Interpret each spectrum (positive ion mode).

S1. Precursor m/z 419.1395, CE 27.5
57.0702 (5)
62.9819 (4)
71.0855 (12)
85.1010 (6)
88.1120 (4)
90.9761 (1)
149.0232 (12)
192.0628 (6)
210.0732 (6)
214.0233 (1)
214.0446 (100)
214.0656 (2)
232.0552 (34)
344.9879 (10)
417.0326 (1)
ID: Low-mass fragments fit 85.1010 C6H13+, 71.0855 C5H11+, 57.0702 C4H9+. It comes off at 26.0 min.

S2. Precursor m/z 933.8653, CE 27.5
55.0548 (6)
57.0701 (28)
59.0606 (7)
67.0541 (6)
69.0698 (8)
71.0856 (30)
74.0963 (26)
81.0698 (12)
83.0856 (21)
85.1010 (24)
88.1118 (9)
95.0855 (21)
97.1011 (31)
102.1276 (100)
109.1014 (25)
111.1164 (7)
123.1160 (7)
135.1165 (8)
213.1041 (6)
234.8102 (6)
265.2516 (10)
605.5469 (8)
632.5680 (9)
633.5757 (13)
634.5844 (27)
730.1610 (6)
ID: Composition C59H114NO6+; not identified further. What was isolated is the M+1 isotope of that ion. Estimated probability 0.96. It comes off at 26.0 min.

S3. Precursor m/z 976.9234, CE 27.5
57.0702 (4)
60.0812 (4)
67.0542 (2)
69.0699 (2)
71.0854 (6) (C5H11+)
81.0698 (12) (C6H9+)
83.0853 (10) (C6H11+)
85.1011 (4) (C6H13+)
88.1119 (17)
95.0854 (12) (C7H11+)
97.1007 (4) (C7H13+)
102.1276 (100)
109.1008 (10) (C8H13+)
111.0804 (2)
111.1162 (3)
121.1013 (2)
123.1162 (3)
137.1326 (3)
425.1305 (3)
577.5165 (4) (C37H69O4+)
677.6378 (10)
703.6572 (9) (C46H87O4+)
705.6700 (3)
854.2287 (3)
884.1235 (3)
ID: Best ion formula, uncertain: C62H122NO6+. Estimated probability 0.82. It comes off at 26.0 min.

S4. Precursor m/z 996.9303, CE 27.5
57.0339 (38) (C3H5O+)
57.0702 (85) (C4H9+)
69.0697 (10) (C5H9+)
71.0856 (100) (C5H11+)
81.0695 (8) (C6H9+)
83.0855 (44) (C6H11+)
85.1010 (77) (C6H13+)
88.1118 (12) (C5H14N+)
95.0854 (25) (C7H11+)
97.1010 (37) (C7H13+)
99.1165 (12) (C7H15+)
102.1277 (9) (C6H16N+)
109.1013 (9) (C8H13+)
111.1162 (21) (C8H15+)
113.1322 (7) (C8H17+)
123.1166 (10) (C9H15+)
127.1477 (10) (C9H19+)
520.1008 (6)
596.3836 (7)
647.6310 (10) (C43H83O3+)
678.9830 (7)
ID: Best ion formula, uncertain: C65H122NO5+. This ion alone may not settle the call. Estimated probability 0.82. It comes off at 26.0 min.

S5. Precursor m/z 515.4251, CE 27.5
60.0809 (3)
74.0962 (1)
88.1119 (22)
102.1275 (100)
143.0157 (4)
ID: Low-mass fragments fit 102.1275 C6H16N+, 88.1119 C5H14N+. It comes off at 26.0 min.

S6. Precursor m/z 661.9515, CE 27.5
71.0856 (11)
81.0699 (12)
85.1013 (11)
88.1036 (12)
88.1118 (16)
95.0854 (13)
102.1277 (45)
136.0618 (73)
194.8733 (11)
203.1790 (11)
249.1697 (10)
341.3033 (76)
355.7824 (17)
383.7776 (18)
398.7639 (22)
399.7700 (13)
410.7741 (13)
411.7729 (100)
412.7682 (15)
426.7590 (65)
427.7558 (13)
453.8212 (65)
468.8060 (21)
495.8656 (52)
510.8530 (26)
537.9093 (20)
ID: Low-mass fragments fit 136.0618 C5H6N5+, 102.1277 C6H16N+, 95.0854 C7H11+, 88.1118 C5H14N+, 85.1013 C6H13+, 81.0699 C6H9+, 71.0856 C5H11+. Possible markers: 136.0618 (protonated adenine). It comes off at 26.1 min.

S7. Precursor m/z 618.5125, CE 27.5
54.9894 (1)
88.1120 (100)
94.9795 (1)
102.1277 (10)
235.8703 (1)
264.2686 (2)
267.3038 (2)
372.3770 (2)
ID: Formula candidates: C35H72NO5S+, score 0.08. Low-mass fragments fit 102.1277 C6H16N+, 88.1120 C5H14N+. It comes off at 26.2 min.

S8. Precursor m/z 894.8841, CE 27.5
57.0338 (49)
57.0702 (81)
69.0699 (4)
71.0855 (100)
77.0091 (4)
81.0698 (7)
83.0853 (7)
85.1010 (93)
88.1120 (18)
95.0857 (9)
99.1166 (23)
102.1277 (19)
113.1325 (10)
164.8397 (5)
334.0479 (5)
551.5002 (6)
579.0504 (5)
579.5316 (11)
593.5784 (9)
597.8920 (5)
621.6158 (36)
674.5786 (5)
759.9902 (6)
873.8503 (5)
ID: Low-mass fragments fit 113.1325 C8H17+, 102.1277 C6H16N+, 99.1166 C7H15+, 95.0857 C7H11+, 88.1120 C5H14N+, 85.1010 C6H13+, 83.0853 C6H11+, 81.0698 C6H9+, 71.0855 C5H11+, 57.0702 C4H9+, 57.0338 C3H5O+. It comes off at 26.3 min.

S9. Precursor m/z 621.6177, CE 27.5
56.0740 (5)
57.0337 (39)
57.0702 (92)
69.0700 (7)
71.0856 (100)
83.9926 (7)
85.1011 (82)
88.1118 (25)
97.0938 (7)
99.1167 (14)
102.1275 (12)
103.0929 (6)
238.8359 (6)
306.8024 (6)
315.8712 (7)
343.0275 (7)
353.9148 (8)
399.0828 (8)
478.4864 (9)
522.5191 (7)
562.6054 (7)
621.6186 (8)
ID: Low-mass fragments fit 102.1275 C6H16N+, 99.1167 C7H15+, 88.1118 C5H14N+, 85.1011 C6H13+, 71.0856 C5H11+, 69.0700 C5H9+, 57.0702 C4H9+, 57.0337 C3H5O+. It comes off at 26.3 min.

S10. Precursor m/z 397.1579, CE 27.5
52.5169 (1)
192.0625 (3)
210.0732 (100) (C8H13NNaO4+ (C8H13NO4 lost))
ID: Composition C16H26N2NaO8+; not identified further. Estimated probability 0.95. It comes off at 26.3 min.

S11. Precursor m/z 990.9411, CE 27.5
55.0545 (10) (C4H7+)
57.0701 (57) (C4H9+)
58.0156 (8)
69.0698 (13) (C5H9+)
71.0855 (71) (C5H11+)
81.0697 (49) (C6H9+)
83.0854 (43) (C6H11+)
85.1010 (42) (C6H13+)
88.1118 (49)
95.0853 (66) (C7H11+)
97.1011 (66) (C7H13+)
102.1276 (50)
108.1134 (10)
109.1008 (40) (C8H13+)
111.1166 (14) (C8H15+)
123.1166 (9) (C9H15+)
135.1165 (13) (C10H15+)
168.1650 (10)
265.2514 (15) (C18H33O+)
300.7889 (9)
348.8852 (8)
390.8090 (9)
405.3793 (10)
577.5160 (40) (C37H69O4+)
605.5477 (75) (C39H73O4+)
633.5788 (14) (C41H77O4+)
663.6329 (12)
668.7070 (12) (C47H90N+)
689.6406 (57) (C45H85O4+)
691.6555 (100)
717.6768 (19) (C47H89O4+)
719.6924 (12) (C47H91O4+)
ID: Composition C63H124NO6+; not identified further. Estimated probability 0.96. It comes off at 26.3 min.

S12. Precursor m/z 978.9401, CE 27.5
57.0702 (22) (C4H9+)
67.0540 (16) (C5H7+)
69.0698 (14) (C5H9+)
71.0855 (64) (C5H11+)
81.0697 (27) (C6H9+)
83.0854 (28) (C6H11+)
85.1010 (25) (C6H13+)
95.0857 (33) (C7H11+)
97.1009 (50) (C7H13+)
101.9297 (13)
102.1275 (100)
109.1007 (21) (C8H13+)
111.1167 (12) (C8H15+)
120.1564 (13)
123.1164 (20) (C9H15+)
136.0020 (12)
140.9083 (16)
143.1579 (15)
154.0398 (14)
325.9215 (14)
538.5182 (16) (C34H68NO3+)
553.9374 (15)
565.5133 (22)
691.6519 (21)
705.6713 (56)
899.4058 (16)
ID: Best ion formula, uncertain: C62H124NO6+. Likely class: Glycerolipids. Estimated probability 0.80. It comes off at 26.4 min.

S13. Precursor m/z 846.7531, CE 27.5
57.0701 (32) (C4H9+)
58.0502 (18)
67.0542 (17) (C5H7+)
69.0696 (26) (C5H9+)
81.0697 (64) (C6H9+)
83.0852 (34) (C6H11+)
85.1009 (17) (C6H13+)
87.0440 (89) (C4H7O2+)
95.0855 (44) (C7H11+)
97.1009 (31) (C7H13+)
105.0392 (17)
109.1012 (29) (C8H13+)
111.1166 (19) (C8H15+)
121.1008 (35) (C9H13+)
123.1166 (30) (C9H15+)
135.1162 (19) (C10H15+)
167.0547 (34) (C5H11O6+)
214.0452 (18)
225.0428 (21)
237.2219 (23)
239.0945 (100)
299.0622 (31)
340.3011 (19)
547.4706 (33) (C35H63O4+)
549.4857 (30) (C35H65O4+)
574.1973 (21)
575.5057 (76)
825.3551 (23)
ID: Best ion formula, uncertain: C53H100NO6+. Estimated probability 0.89. It comes off at 26.6 min.

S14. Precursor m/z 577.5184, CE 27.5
57.0702 (57) (C4H9+)
69.0700 (20) (C5H9+)
70.0153 (13)
71.0854 (30) (C5H11+)
81.0699 (32) (C6H9+)
83.0852 (29) (C6H11+)
85.1011 (28) (C6H13+)
95.0850 (34) (C7H11+)
97.1010 (20) (C7H13+)
102.1277 (100)
103.1312 (19)
108.9335 (13)
109.1011 (58) (C8H13+)
121.1014 (28) (C9H13+)
126.1172 (13)
197.8269 (14)
202.1895 (14)
258.0220 (14)
410.8855 (15)
451.4094 (14)
541.9939 (15)
577.5150 (26) (C37H69O4+ precursor)
ID: Best ion formula, uncertain: C37H69O4+. Estimated probability 0.88. It comes off at 26.7 min.

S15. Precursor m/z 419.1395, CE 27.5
57.0702 (6) (C4H9+)
62.9819 (4)
71.0854 (12) (C5H11+)
85.1010 (8) (C6H13+)
88.1120 (1)
90.9767 (1)
102.1276 (1)
149.0230 (13) (C8H5O3+)
192.0627 (5) (C8H9F3NO+)
210.0730 (5)
214.0226 (1)
214.0444 (100)
232.0550 (32) (C8H8F6N+ (C8H13NO4 lost))
344.9872 (11)
ID: Best ion formula, uncertain: C16H21F6N2O4+. The call may need more than this one scan. Estimated probability 0.60. It comes off at 27.0 min.

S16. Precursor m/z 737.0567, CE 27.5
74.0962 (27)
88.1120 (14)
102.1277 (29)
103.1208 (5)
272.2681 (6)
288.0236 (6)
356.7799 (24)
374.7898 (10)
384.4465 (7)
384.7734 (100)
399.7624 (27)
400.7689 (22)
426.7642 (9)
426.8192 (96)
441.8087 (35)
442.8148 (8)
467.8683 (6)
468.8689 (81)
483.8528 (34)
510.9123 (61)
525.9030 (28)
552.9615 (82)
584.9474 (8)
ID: Low-mass fragments fit 102.1277 C6H16N+, 88.1120 C5H14N+, 74.0962 C4H12N+. It comes off at 27.2 min.

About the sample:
Mass spectrometer: Thermo Q Exactive Orbitrap
Study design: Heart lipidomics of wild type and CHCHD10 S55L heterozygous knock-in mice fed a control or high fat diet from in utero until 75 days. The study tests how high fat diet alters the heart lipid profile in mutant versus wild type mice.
Method: positive mode
Run type: pooled QC
Run details: treatment: Control Diet; genotype: CHCHD10 S55L Het; material: Heart
Dataset: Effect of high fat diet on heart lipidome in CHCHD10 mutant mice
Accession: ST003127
